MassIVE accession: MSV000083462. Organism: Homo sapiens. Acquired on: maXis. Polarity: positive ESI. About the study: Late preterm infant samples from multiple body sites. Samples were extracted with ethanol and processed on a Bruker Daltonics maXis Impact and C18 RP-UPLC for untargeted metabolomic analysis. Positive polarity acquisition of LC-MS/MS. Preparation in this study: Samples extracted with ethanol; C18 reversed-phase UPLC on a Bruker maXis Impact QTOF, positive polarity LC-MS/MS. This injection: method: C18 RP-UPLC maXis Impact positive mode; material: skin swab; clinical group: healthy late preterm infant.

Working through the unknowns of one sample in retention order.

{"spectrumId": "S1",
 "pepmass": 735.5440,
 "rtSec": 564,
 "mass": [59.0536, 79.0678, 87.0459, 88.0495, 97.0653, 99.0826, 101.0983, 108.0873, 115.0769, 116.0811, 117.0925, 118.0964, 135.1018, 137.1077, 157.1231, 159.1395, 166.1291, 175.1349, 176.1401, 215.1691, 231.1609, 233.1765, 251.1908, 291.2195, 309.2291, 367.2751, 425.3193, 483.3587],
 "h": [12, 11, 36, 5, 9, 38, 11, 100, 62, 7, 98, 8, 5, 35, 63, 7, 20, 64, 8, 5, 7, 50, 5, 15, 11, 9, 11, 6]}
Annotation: Tentative composition C42H76N2O6P+. A better scan would help confirm this.
Peak assignments: 159.1395 C9H19O2+ | 157.1231 C9H17O2+ | 135.1018 C6H15O3+ | 117.0925 C6H13O2+ | 115.0769 C6H11O2+ | 97.0653 C6H9O+ | 87.0459 C4H7O2+

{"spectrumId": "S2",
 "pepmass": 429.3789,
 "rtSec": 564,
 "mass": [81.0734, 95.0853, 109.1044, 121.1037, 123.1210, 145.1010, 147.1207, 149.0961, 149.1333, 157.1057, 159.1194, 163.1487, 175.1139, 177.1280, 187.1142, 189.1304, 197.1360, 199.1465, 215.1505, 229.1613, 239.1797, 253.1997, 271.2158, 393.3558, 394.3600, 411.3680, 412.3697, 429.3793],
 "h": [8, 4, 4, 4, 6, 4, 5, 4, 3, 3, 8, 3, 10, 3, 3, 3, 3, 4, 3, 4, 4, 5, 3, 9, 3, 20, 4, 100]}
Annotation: Losses from the precursor: H2O to 411.3680, 2 H2O to 393.3558. By mass alone: 149.1333 C11H17+. Ranked ion formulas (unconfirmed): C23H49N4O3+ (48% of fragment height).

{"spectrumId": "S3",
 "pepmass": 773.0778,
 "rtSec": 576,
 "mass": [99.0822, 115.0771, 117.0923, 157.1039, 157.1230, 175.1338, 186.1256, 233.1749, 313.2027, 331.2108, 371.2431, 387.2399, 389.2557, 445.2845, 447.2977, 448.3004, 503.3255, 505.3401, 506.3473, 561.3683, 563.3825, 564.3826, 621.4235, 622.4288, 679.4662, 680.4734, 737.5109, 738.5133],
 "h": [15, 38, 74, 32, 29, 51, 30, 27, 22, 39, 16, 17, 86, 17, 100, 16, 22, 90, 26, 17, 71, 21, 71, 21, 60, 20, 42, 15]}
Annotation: By mass alone: 99.0822 C6H11O+.

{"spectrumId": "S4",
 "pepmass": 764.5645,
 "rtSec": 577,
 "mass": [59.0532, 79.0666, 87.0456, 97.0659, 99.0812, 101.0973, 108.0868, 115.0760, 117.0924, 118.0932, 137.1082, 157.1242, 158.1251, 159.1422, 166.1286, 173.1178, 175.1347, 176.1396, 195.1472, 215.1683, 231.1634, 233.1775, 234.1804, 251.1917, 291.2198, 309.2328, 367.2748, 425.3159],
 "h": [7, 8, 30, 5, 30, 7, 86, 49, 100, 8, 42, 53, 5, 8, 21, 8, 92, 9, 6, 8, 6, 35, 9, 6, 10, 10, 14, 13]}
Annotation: Tentatively the lipid PC O-36:6 (C44H78NO7P, [M+H]+). A better scan would help confirm this.
Peak assignments: 425.3159 C25H46O3P+ | 175.1347 C9H19O3+ | 173.1178 C9H17O3+ | 157.1242 C9H17O2+ | 117.0924 C6H13O2+ | 115.0760 C6H11O2+ | 101.0973 C6H13O+ | 99.0812 C6H11O+ | 97.0659 C6H9O+ | 87.0456 C4H7O2+

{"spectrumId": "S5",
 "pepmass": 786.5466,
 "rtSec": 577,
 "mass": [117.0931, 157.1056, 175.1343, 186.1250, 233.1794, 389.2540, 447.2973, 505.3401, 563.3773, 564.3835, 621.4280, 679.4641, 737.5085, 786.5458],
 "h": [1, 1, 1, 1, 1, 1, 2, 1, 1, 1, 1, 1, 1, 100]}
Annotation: Likely the lipid PC O-36:6 (C44H78NO7P, [M+Na]+). Another ion of the same compound would help confirm this.
Peak assignments: 786.5458 C44H78NNaO7P+ precursor | 447.2973 C25H45NaO3P+ | 186.1250 C11H17NNa+ | 175.1343 C9H19O3+ | 117.0931 C6H13O2+

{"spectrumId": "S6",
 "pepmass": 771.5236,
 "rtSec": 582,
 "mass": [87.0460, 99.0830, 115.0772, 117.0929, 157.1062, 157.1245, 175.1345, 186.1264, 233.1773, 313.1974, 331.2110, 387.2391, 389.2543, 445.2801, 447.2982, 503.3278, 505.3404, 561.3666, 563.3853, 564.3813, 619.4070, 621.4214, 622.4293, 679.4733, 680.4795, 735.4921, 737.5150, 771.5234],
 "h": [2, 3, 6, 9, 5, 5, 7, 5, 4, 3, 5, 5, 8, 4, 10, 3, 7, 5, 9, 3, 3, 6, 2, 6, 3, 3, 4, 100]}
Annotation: By mass alone: 157.1245 C9H17O2+, 117.0929 C6H13O2+, 115.0772 C6H11O2+, 87.0460 C4H7O2+.

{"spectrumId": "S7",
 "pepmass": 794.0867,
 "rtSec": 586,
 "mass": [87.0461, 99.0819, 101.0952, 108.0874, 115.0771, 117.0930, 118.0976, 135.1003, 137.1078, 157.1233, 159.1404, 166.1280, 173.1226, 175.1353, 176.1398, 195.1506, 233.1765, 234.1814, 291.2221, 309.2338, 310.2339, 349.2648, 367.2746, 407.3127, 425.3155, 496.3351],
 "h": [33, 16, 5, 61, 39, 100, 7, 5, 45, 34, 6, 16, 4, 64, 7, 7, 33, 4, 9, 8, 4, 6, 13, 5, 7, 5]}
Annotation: By mass alone: 117.0930 C6H13O2+, 87.0461 C4H7O2+.

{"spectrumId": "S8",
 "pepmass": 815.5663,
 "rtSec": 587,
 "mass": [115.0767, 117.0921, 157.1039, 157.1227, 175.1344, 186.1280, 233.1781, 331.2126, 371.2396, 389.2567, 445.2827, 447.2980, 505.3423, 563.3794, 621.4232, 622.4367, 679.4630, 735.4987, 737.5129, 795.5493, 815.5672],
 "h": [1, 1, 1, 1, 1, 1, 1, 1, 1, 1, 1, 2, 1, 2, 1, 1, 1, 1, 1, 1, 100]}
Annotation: Tentative composition C46H81NaO8P+. Another ion of the same compound would help confirm this.
Peak assignments: 815.5672 C46H81NaO8P+ precursor | 563.3794 C31H57NaO5P+ | 175.1344 C9H19O3+ | 157.1227 C9H17O2+ | 117.0921 C6H13O2+ | 115.0767 C6H11O2+

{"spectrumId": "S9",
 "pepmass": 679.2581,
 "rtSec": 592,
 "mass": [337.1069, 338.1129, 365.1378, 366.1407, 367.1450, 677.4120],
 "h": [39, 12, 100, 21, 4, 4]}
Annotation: Ranked ion formulas (unconfirmed): C33H43O15+ (88% of fragment height).

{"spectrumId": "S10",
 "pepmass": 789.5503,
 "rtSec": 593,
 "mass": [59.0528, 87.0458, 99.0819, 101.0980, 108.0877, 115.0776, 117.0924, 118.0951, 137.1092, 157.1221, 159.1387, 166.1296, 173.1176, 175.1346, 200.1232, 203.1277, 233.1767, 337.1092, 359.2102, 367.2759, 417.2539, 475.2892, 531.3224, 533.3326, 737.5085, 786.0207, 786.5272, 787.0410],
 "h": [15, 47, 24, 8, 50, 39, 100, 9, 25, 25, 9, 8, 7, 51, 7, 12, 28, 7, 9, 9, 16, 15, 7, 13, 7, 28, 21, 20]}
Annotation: By mass alone: 137.1092 C8H13N2+, 101.0980 C6H13O+, 87.0458 C4H7O2+.

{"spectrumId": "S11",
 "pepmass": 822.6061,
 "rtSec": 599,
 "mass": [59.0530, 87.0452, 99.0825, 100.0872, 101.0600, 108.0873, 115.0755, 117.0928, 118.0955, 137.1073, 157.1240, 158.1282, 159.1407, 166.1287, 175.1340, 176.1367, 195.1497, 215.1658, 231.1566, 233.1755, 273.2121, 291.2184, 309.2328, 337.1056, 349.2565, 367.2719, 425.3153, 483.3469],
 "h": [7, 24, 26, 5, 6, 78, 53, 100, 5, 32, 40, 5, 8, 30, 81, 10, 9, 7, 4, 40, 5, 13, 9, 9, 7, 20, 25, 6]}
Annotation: By mass alone: 117.0928 C6H13O2+, 99.0825 C6H11O+, 87.0452 C4H7O2+.

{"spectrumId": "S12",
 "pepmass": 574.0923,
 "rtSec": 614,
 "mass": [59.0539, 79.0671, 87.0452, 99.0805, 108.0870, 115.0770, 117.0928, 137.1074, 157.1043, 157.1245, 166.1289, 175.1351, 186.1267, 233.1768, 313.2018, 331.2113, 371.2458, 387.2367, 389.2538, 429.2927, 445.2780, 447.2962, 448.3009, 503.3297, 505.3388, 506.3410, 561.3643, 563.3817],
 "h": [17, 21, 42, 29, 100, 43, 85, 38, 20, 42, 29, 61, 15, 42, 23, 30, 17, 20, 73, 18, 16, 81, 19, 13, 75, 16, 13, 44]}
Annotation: By mass alone: 117.0928 C6H13O2+, 87.0452 C4H7O2+.

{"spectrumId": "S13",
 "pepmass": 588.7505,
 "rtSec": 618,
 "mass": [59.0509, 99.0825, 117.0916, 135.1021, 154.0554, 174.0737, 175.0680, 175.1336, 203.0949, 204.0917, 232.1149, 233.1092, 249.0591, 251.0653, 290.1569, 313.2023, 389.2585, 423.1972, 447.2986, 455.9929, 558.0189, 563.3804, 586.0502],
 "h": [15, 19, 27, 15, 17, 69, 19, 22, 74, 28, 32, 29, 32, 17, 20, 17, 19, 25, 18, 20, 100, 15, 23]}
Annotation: By mass alone: 99.0825 C6H11O+, 59.0509 C3H7O+.

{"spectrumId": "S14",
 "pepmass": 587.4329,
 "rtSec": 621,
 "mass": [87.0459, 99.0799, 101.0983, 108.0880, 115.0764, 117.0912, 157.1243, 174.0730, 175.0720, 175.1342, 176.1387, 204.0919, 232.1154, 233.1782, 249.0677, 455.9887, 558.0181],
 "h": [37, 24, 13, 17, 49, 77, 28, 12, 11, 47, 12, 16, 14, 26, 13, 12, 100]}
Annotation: By mass alone: 157.1243 C9H17O2+, 87.0459 C4H7O2+.

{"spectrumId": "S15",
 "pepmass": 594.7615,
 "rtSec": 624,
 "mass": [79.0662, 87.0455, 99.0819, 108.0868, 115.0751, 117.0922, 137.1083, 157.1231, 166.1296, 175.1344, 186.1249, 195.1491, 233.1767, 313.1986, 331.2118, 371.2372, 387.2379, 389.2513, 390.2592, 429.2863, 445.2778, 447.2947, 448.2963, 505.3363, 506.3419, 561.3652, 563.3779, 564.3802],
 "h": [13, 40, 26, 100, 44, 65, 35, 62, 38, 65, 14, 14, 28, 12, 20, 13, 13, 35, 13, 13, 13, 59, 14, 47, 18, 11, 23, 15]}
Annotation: By mass alone: 137.1083 C8H13N2+, 87.0455 C4H7O2+.
